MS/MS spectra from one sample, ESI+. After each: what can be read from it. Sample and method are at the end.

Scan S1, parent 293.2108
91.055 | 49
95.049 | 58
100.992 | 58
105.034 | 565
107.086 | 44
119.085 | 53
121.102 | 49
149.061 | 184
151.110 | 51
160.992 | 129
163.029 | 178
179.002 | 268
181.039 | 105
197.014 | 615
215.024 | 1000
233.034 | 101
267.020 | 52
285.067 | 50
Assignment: Best ion formula, uncertain: C18H29O3+. The call may need more than this one scan. Much of the strong signal is not assigned to this ion. RT = 400 s

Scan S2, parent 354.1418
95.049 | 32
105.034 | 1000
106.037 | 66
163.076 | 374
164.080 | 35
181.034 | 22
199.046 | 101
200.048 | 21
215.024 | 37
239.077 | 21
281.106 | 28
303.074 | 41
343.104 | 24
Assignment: No confident formula. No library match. RT = 404 s

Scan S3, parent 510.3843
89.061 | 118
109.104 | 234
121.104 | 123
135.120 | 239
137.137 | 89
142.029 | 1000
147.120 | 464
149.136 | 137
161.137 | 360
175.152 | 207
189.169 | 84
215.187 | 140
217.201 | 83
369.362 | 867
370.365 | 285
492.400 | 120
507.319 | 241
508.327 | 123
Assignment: Neutral losses: C2H8NO4P to 369.362. No confident formula. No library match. RT = 463 s

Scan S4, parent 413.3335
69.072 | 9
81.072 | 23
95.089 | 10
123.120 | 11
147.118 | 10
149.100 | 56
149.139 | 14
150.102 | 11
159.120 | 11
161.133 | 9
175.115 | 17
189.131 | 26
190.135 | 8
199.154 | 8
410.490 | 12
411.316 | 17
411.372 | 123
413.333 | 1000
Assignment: Fragments with one fitting formula: 161.133 C12H17+, 149.139 C5H17N4O+. No confident formula. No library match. RT = 479 s

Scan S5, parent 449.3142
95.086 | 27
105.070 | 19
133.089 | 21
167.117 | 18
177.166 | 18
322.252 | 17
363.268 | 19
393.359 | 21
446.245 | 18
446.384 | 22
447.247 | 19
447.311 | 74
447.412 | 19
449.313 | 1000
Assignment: Fragments with one fitting formula: 105.070 C8H9+, 95.086 C7H11+. No confident formula. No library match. RT = 481 s

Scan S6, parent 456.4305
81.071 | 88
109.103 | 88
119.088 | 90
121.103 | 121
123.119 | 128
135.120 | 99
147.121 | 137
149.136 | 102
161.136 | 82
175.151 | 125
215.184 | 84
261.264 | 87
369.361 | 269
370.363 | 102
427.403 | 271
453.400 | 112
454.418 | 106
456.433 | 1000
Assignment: No confident formula. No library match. RT = 491 s

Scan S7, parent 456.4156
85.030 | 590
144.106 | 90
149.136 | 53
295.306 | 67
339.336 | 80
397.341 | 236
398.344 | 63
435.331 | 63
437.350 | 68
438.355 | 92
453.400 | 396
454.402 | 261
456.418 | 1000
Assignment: Neutral losses: C3H9N to 397.341. Fragments with one fitting formula: 85.030 C4H5O2+. No confident formula. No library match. RT = 504 s

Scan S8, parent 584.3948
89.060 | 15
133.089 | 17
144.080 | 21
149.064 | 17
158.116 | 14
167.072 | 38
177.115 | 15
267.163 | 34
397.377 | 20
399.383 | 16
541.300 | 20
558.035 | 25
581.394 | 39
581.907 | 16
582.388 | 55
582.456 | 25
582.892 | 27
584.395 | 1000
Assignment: Fragments with one fitting formula: 144.080 C10H10N+, 89.060 C4H9O2+. Commonly read as 89.060 (polyethylene glycol unit), though other structures fit. No confident formula. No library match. RT = 506 s

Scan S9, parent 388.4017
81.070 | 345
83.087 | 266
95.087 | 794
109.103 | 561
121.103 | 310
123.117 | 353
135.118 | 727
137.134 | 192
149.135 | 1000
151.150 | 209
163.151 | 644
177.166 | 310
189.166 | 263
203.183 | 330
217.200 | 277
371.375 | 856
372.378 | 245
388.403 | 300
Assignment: Neutral losses: NH3 to 371.375. Fragments with one fitting formula: 123.117 C9H15+, 81.070 C6H9+. No confident formula. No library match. RT = 507 s

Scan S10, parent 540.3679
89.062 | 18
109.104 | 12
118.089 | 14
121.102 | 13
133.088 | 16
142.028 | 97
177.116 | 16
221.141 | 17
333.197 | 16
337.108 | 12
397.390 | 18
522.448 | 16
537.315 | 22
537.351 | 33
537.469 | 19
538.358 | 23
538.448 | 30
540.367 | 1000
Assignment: Best ion formula, uncertain: C33H50NO5+. The call may need more than this one scan. RT = 507 s

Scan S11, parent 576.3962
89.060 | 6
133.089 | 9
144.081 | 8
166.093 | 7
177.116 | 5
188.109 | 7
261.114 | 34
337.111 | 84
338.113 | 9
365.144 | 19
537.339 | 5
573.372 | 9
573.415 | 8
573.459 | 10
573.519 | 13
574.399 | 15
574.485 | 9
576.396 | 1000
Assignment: Fragments with one fitting formula: 144.081 C10H10N+, 89.060 C4H9O2+. No confident formula. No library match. RT = 546 s

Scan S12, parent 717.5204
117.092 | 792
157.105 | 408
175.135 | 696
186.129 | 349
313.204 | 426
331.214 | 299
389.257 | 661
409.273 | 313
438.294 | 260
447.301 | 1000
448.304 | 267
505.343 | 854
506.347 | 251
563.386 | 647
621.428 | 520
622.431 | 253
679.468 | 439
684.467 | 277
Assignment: Fragments with one fitting formula: 117.092 C6H13O2+. No confident formula. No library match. RT = 553 s

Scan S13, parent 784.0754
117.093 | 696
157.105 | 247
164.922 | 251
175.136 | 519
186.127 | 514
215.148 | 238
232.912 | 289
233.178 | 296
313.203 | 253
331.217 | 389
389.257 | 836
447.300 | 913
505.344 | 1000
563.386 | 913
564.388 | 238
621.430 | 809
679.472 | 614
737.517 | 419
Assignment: No confident formula. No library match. RT = 577 s

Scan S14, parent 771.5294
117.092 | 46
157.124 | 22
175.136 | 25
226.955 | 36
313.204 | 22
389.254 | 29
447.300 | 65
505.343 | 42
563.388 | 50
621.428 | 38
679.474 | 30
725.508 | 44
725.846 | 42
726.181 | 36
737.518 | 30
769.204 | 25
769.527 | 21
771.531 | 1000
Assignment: Fragments with one fitting formula: 117.092 C6H13O2+. No confident formula. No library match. RT = 581 s

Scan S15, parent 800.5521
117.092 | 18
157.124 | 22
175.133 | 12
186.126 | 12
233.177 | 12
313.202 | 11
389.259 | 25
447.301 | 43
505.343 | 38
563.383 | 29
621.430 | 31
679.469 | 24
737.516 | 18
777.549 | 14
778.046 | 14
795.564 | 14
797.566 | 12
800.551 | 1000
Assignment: Fragments with one fitting formula: 117.092 C6H13O2+. No confident formula. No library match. RT = 594 s

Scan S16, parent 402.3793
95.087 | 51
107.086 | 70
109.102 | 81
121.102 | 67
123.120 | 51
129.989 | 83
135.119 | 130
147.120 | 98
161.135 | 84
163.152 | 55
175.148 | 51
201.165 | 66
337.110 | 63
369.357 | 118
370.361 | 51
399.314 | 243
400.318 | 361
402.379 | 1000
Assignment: Fragments with one fitting formula: 121.102 C9H13+, 109.102 C8H13+, 107.086 C8H11+. No confident formula. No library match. RT = 617 s

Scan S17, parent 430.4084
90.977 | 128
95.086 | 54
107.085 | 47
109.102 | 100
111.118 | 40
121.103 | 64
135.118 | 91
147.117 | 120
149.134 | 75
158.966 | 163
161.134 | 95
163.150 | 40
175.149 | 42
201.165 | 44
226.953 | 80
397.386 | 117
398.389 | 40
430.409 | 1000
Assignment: Fragments with one fitting formula: 147.117 C11H15+, 135.118 C10H15+, 111.118 C8H15+, 109.102 C8H13+, 107.085 C8H11+, 95.086 C7H11+. No confident formula. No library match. RT = 647 s

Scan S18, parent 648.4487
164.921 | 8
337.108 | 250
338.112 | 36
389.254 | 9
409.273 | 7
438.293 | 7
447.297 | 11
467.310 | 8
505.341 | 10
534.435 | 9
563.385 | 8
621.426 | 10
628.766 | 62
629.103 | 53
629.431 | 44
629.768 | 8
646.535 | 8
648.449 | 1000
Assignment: Ranked ion formulas (unconfirmed): C37H62NO8+ (58% of fragment height). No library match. RT = 651 s

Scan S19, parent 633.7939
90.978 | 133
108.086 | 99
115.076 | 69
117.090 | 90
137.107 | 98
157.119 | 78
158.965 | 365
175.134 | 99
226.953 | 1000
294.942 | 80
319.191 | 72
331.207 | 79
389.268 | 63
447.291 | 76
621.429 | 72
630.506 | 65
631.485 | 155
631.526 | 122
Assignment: Fragments with one fitting formula: 137.107 C8H13N2+, 115.076 C6H11O2+. No confident formula. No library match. RT = 663 s

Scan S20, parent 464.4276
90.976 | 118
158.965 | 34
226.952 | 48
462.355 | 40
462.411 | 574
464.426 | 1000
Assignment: Ranked ion formulas (unconfirmed): C33H54N+ (44% of fragment height). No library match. RT = 719 s

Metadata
Organism or sample type: Homo sapiens
Acquired on: impact
Study design: Fecal metabolomics of children and adolescents with type 1 diabetes compared with healthy controls. Stool extracts were analysed by untargeted LC-MS/MS, with solvent, resuspension and no-injection blanks and standard mixes as controls.
Extract: methanol-water (1:1)
Clinical group: healthy
Material: feces
Method: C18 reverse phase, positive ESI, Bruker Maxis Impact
Study: SEED Grants - - Fecal
